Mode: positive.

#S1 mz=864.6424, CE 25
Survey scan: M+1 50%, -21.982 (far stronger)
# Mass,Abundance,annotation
81.0701,14,
83.0857,12,
86.0968,298,C5H12N+
95.0859,24,
97.1013,19,
109.1012,14,
121.1009,11,
135.1163,16,
146.9814,943,C2H5NaO4P+
184.0729,249,
185.0764,18,
265.2518,10,
467.2547,24,
523.3160,10,
659.5961,309,
681.5775,999,
805.5699,696,C45H83NaO8P+ loss of C3H9N
864.6433,916,C48H92NNaO8P+ precursor
Assignment: Tentative composition C48H92NNaO8P+. RT 772 s.

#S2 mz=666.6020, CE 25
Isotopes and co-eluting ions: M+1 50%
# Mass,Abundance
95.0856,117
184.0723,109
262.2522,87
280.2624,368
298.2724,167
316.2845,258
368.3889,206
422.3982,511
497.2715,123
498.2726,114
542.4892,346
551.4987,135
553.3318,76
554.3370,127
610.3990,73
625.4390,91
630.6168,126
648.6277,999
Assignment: Tentative composition C41H80NO5+. This spectrum alone may not be enough to confirm it. RT 774 s.

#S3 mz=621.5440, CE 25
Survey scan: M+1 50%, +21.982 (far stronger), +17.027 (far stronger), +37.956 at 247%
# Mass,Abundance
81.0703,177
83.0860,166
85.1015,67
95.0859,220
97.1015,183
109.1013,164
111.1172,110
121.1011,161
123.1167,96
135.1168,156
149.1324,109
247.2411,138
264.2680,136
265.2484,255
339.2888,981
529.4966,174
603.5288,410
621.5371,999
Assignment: Fragments with one fitting formula: 149.1324 C11H17+, 135.1168 C10H15+, 123.1167 C9H15+, 121.1011 C9H13+, 111.1172 C8H15+, 109.1013 C8H13+, 97.1015 C7H13+, 95.0859 C7H11+, 85.1015 C6H13+, 83.0860 C6H11+, 81.0703 C6H9+. RT 772 s.

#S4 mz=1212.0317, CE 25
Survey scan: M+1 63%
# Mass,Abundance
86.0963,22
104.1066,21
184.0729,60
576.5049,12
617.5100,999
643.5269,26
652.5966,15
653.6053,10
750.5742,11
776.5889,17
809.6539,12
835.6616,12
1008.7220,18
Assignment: Composition C74H140NaO10+; not identified further. This ion alone may not settle the call. Much of the strong signal is not assigned to this ion. RT 773 s.

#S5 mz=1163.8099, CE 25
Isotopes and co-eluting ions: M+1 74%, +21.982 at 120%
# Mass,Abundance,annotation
126.0547,136,C6H8NO2+
138.0550,108,C7H8NO2+
144.0654,130,C6H10NO3+
168.0654,66,C8H10NO3+
184.0724,42,
186.0757,392,C8H12NO4+
204.0862,956,C8H14NO5+
250.2522,135,C17H32N+
252.2688,89,C17H34N+
264.2680,999,C18H34N+
282.2782,128,
366.1389,76,C14H24NO10+
588.6071,40,
600.6073,147,
618.6170,705,
780.6677,54,
942.7254,113,C53H100NO12+
1145.8009,89,C61H113N2O17+ loss of H2O
Assignment: [M+H]+ of C61H114N2O18; a weak lead is GA2 d18:1/23:0, CCCCCCCCCCCCCC=CC(O)C(COC1OC(CO)C(OC2OC(CO)C(OC3OC(CO)C(O)C(O)C3NC(C)=O)C(O)C2O)C(O)C1O)NC(=O)CCCCCCCCCCCCCCCCCCCCCC or something close to it. RT 772 s.
Ranked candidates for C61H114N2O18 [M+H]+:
  GA2 d18:1/23:0, CCCCCCCCCCCCCC=CC(O)C(COC1OC(CO)C(OC2OC(CO)C(OC3OC(CO)C(O)C(O)C3NC(C)=O)C(O)C2O)C(O)C1O)NC(=O)CCCCCCCCCCCCCCCCCCCCCC: 0.36
  other: 0.64

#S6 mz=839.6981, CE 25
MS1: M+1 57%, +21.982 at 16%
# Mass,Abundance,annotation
86.0968,56,C5H12N+
104.1070,10,
124.9997,17,
146.9815,80,
184.0729,999,C5H15NO4P+
634.5839,23,
655.5585,11,
656.5650,71,
780.5591,61,
Assignment: Likely formula C49H95N2O6P ([M+H]+, ion C49H96N2O6P+). RT 774 s.

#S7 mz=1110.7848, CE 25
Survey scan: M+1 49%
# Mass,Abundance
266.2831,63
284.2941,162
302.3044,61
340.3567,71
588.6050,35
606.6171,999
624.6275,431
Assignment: Composition C58H112NO18+; not identified further. Much of the strong signal is not assigned to this ion. RT 772 s.

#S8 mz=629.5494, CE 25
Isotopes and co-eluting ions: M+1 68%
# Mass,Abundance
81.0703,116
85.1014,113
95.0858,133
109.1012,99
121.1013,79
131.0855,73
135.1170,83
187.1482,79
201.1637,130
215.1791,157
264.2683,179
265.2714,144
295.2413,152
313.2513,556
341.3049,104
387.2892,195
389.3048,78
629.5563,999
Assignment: Fragments with one fitting formula: 135.1170 C10H15+, 131.0855 C10H11+, 121.1013 C9H13+, 109.1012 C8H13+, 95.0858 C7H11+, 85.1014 C6H13+, 81.0703 C6H9+. RT 771 s.

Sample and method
Organism or sample type: Homo sapiens
Acquired on: ABI Sciex 6600 TripleTOF
Material: Cultured cells
Genotype: wild type
Strain: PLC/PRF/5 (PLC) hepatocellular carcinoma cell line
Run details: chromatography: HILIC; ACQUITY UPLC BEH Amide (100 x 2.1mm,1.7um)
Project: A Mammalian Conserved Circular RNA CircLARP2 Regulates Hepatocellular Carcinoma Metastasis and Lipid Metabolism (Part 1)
